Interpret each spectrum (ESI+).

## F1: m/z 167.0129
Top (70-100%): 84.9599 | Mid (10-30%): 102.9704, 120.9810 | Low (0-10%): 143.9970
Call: Reads as inorganic or metal-containing ion. (p = 0.80). Eluted at 8.0 min.

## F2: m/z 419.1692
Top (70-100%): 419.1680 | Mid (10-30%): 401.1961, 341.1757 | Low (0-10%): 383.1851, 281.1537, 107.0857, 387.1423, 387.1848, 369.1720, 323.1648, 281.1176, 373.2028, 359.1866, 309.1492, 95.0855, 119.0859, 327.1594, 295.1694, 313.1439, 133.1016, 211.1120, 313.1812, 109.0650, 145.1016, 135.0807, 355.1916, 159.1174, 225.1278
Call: Reads as metal adduct ion. (p = 0.64). Eluted at 8.0 min.

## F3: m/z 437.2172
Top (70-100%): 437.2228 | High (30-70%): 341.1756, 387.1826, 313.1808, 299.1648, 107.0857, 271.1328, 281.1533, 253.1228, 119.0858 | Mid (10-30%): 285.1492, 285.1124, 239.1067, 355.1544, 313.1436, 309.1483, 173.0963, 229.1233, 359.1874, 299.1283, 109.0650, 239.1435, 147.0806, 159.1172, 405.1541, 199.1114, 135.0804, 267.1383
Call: Best ion formula, uncertain: C23H33O8+. (p = 0.82). Eluted at 8.1 min.
Ranked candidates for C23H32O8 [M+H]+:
- COC1=CC(C)C2CC3OC(=O)CC4C(C)(O)C(OC(C)=O)C(O)C(C2(C)C1=O)C34C, p=13%
- not listed, p=87%
Fragment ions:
- 107.0857 C8H11+
- 109.0650 C7H9O+
- 119.0858 C9H11+
- 135.0804 C9H11O+
- 147.0806 C10H11O+
- 159.1172 C12H15+
- 173.0963 C12H13O+
- 199.1114 C14H15O+
- 229.1233 C15H17O2+
- 239.1067 C16H15O2+
- 239.1435 C17H19O+
- 271.1328 C17H19O3+
- 285.1492 C18H21O3+
- 299.1648 C19H23O3+
- 309.1483 C20H21O3+
- 313.1808 C20H25O3+
- 341.1756 C21H25O4+
- 355.1544 C21H23O5+
- 437.2228 C23H33O8+ precursor

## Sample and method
Source given for the study: environmental samples
Mass spectrometer: Q Exactive
Preparation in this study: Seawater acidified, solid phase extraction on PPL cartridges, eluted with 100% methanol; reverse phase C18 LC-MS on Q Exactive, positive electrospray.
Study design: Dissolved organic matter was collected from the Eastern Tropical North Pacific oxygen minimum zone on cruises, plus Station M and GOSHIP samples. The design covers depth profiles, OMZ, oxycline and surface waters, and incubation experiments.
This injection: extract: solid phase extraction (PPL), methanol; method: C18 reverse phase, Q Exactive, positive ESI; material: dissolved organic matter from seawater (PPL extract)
Dataset: Lab ETNP 2017 and 2018
